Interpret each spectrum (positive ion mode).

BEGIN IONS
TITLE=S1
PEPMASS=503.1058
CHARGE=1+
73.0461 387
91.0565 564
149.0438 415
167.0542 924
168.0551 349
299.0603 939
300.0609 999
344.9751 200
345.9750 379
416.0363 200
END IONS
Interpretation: Reads as siloxane background ion. Observed at 1.6 min.

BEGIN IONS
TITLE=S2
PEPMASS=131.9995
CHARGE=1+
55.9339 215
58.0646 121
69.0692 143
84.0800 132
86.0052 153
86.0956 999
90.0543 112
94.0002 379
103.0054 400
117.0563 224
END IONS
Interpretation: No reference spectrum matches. Formula: undetermined. Observed at 1.6 min.

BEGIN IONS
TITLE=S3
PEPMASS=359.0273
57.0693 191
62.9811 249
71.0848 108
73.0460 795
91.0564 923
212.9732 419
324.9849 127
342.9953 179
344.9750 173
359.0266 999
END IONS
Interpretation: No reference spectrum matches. Formula: undetermined. Small ions: 71.0848 C5H11+, 57.0693 C4H9+. Observed at 1.6 min.

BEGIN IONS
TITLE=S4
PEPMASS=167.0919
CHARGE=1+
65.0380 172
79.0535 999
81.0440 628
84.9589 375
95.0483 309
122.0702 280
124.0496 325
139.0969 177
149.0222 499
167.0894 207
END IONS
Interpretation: Likely formula C7H10N4O ([M+H]+, ion C7H11N4O+). This scan alone may not settle the call. Observed at 1.6 min.
Chance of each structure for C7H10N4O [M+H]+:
- 4-amino-5-formamidomethyl-2-methylpyrimidine, Cc1ncc(CNC=O)c(N)n1: 23%
- Cc1cnc(CNC=O)nc1N (in silico): 4%
- 3-methyl-7,8-dihydro-4H-imidazo[4,5-d][1,3]diazepin-8-ol, Cn1cnc2c1NC=NCC2O: 4%
- not listed: 69%
Annotated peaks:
- 65.0380 = C5H5+ (loss of C2H6N4O)
- 81.0440 = C4H5N2+ (loss of C3H6N2O)
- 122.0702 = C6H8N3+ (loss of CH3NO)
- 124.0496 = C5H6N3O+ (loss of C2H5N)
- 139.0969 = C6H11N4+ (loss of CO)

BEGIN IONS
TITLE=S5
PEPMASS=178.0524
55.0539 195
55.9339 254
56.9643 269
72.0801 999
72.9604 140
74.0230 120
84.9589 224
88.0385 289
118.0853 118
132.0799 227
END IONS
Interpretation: [M+H]+ of C6H11NO3S; best candidate, uncertain: 2-amino-3-prop-2-enylsulfinylpropanoic acid, C=CC[S+]([O-])CC(N)C(=O)O. Likely class: Carboxylic acids and derivatives. Observed at 1.6 min.
Chance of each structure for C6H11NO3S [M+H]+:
- 2-amino-3-prop-2-enylsulfinylpropanoic acid, C=CC[S+]([O-])CC(N)C(=O)O: 52%
- not listed: 48%
Annotated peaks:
- 55.0539 = C4H7+ (loss of C2H5NO3S)
- 72.0801 = C4H10N+ (loss of C2H2O3S)
- 74.0230 = C2H4NO2+ (loss of C4H8OS)
- 88.0385 = C3H6NO2+ (loss of C3H6OS)
- 118.0853 = C5H12NO2+ (loss of COS)

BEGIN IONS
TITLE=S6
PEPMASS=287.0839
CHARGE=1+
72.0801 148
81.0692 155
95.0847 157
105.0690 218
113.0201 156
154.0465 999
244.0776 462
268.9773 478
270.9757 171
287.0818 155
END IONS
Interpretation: Tentative composition C9H16N2NaO7+. Observed at 1.6 min.
Annotated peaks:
- 72.0801 = C4H10N+
- 81.0692 = C6H9+
- 95.0847 = C7H11+ (loss of C2H5N2NaO7)
- 105.0690 = C8H9+ (loss of CH7N2NaO7)
- 113.0201 = C3H6NaO3+ (loss of C6H10N2O4)
- 154.0465 = C5H9NNaO3+ (loss of C4H7NO4)
- 244.0776 = C8H15NNaO6+ (loss of HNCO)
- 287.0818 = C9H16N2NaO7+ precursor

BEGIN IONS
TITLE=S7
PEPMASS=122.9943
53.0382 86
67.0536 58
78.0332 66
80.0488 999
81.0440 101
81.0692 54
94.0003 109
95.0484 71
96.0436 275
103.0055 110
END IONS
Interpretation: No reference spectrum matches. Formula: undetermined. Observed at 1.6 min.

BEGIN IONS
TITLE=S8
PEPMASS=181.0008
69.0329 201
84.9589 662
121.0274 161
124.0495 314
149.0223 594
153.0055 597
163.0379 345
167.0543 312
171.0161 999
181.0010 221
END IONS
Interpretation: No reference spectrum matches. Formula: undetermined. Losses from the precursor: CO to 153.0055. Observed at 1.6 min.

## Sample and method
Organism: Homo sapiens
Acquired on: Orbitrap Fusion Lumos
Sample: group: suite 1 material A; material: plasma (NIST RM 8231 suite); extract: cold ethanol protein precipitation; method: C18 HSS T3, positive mode
Title: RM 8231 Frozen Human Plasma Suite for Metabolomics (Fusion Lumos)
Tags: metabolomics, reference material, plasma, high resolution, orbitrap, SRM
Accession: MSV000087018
